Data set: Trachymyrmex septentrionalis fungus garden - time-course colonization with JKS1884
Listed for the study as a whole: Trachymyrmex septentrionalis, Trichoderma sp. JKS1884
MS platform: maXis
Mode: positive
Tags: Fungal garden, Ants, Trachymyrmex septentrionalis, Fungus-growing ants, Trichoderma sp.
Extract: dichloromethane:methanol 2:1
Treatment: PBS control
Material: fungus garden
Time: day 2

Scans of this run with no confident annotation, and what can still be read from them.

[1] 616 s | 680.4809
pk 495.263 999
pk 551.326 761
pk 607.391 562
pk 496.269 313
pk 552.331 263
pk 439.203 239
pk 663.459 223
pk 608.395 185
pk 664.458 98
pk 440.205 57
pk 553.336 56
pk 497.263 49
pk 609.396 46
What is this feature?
Best ion formula, uncertain: C42H67NO4P+.

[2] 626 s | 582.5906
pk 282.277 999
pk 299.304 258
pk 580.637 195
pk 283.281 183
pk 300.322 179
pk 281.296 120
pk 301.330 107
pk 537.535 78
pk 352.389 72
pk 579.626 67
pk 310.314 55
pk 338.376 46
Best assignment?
Best ion formula, uncertain: C36H76N3O2+. A better scan would help confirm this.

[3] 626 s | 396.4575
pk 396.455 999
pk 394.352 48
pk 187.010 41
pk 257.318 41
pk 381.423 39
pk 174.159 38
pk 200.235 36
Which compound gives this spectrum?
Best ion formula, uncertain: C27H58N+. A better scan would help confirm this.
